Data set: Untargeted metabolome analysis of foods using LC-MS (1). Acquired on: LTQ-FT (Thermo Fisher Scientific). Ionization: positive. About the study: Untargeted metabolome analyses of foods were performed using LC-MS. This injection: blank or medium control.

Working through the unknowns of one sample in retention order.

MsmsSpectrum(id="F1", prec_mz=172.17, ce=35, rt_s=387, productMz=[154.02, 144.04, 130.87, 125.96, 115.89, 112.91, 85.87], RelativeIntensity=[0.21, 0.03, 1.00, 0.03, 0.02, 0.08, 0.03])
Best ion formula, uncertain: C10H22NO+.

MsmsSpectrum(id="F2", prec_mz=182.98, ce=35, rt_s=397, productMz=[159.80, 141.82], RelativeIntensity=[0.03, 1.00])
Reads as inorganic or metal-containing ion. (p = 0.65)

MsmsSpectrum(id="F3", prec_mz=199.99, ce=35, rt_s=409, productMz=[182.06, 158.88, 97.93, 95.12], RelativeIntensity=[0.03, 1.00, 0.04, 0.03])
Reads as inorganic or metal-containing ion. (p = 0.65)

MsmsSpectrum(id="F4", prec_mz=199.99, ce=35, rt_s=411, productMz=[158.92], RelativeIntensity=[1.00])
Reads as inorganic or metal-containing ion. This scan alone may not settle the call. (p = 0.78)

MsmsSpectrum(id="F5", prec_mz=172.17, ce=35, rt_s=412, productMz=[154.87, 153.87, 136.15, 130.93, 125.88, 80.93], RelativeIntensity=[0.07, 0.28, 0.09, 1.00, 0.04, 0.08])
Best ion formula, uncertain: C10H22NO+.

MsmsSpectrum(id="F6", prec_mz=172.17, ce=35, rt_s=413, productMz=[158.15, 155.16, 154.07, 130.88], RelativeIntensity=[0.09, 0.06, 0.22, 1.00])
Best ion formula, uncertain: C10H22NO+. The spectrum may be mixed.

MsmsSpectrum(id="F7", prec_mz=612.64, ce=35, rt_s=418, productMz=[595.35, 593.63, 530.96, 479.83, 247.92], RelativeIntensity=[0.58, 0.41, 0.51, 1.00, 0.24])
Reads as inorganic or metal-containing ion. (p = 0.65)

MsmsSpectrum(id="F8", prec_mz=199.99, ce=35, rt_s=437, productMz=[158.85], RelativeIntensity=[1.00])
Reads as inorganic or metal-containing ion. (p = 0.65)

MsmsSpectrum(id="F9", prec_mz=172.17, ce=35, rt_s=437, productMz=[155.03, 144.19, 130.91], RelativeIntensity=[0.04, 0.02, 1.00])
Best ion formula, uncertain: C10H22NO+.

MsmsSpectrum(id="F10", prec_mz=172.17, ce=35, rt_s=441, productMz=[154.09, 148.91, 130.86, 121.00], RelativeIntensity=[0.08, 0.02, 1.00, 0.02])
Best ion formula, uncertain: C10H22NO+.

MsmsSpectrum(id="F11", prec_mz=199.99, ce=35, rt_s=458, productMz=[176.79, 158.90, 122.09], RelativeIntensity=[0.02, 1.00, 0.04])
Reads as inorganic or metal-containing ion. (p = 0.65) The spectrum may be mixed.

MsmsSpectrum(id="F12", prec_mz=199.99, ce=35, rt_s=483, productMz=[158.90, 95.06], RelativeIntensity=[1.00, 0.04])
Reads as inorganic or metal-containing ion. (p = 0.65)

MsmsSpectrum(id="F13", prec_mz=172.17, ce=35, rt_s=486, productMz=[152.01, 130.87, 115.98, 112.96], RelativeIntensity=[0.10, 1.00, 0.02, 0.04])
Best ion formula, uncertain: C10H22NO+. The spectrum may be mixed.

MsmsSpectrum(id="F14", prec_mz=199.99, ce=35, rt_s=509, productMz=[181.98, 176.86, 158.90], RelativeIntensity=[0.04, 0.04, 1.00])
Reads as inorganic or metal-containing ion. (p = 0.65)

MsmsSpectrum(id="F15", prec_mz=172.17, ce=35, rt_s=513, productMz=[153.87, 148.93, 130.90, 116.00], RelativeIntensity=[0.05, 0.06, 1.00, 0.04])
Best ion formula, uncertain: C10H22NO+. The spectrum may be mixed.

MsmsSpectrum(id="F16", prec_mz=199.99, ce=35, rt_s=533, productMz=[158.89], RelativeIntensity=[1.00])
Reads as inorganic or metal-containing ion. (p = 0.65) The spectrum may be mixed.

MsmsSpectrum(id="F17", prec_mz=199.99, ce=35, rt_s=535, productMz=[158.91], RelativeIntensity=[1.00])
Reads as inorganic or metal-containing ion. (p = 0.65)

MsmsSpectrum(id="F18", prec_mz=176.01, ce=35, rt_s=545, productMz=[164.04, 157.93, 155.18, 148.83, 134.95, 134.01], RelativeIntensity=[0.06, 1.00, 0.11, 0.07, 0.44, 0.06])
Reads as inorganic or metal-containing ion. (p = 0.65)

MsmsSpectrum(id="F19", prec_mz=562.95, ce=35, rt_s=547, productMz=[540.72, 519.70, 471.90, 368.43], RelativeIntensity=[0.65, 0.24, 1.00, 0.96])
Reads as inorganic or metal-containing ion. (p = 0.65)

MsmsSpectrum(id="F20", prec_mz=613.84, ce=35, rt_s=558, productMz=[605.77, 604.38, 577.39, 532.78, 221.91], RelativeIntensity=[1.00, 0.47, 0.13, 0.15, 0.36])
Reads as inorganic or metal-containing ion. (p = 0.65) The spectrum may be mixed.

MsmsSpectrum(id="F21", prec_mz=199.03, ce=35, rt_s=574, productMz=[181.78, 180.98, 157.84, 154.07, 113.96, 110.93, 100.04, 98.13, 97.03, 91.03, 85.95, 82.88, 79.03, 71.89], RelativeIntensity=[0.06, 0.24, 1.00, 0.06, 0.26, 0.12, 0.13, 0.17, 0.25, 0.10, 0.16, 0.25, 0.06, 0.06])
Reads as inorganic or metal-containing ion. (p = 0.65) The spectrum may be mixed.

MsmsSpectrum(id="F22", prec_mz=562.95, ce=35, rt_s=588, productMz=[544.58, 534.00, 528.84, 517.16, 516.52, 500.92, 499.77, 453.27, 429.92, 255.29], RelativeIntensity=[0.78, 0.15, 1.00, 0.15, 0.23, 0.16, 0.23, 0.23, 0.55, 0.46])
Reads as inorganic or metal-containing ion. (p = 0.65)

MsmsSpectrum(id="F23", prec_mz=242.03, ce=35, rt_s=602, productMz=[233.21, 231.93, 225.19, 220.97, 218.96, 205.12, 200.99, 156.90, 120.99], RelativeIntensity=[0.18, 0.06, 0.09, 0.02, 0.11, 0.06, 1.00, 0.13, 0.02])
Reads as inorganic or metal-containing ion. (p = 0.65)

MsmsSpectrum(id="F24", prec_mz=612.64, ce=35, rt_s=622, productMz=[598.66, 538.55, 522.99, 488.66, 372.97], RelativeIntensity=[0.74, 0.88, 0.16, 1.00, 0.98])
Reads as inorganic or metal-containing ion. (p = 0.65)

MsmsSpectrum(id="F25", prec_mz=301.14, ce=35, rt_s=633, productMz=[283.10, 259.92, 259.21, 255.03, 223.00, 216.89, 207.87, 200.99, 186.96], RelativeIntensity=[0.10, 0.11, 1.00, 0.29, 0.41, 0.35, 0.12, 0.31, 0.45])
Best ion formula, uncertain: C16H22NaO4+.

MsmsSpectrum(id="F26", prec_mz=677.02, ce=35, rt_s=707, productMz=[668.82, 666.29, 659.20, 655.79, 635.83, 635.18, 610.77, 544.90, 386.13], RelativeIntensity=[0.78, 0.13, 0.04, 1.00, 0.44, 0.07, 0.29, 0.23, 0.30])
Reads as inorganic or metal-containing ion. (p = 0.65)

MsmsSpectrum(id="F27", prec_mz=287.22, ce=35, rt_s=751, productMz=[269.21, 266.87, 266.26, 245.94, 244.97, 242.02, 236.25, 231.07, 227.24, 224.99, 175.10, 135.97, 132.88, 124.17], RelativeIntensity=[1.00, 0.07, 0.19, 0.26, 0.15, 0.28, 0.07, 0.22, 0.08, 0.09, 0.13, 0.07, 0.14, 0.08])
Best ion formula, uncertain: C16H31O4+.

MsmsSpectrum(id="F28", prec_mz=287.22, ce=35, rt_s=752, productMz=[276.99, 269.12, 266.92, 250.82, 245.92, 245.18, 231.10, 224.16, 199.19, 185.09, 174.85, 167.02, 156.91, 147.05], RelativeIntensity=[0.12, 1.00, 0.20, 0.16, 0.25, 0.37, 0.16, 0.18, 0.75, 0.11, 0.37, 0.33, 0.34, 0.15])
Best ion formula, uncertain: C16H31O4+. This scan alone may not settle the call.

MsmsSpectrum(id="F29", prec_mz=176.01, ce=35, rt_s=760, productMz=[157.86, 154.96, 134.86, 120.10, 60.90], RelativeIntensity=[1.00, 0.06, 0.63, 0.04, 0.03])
Reads as inorganic or metal-containing ion. (p = 0.65)
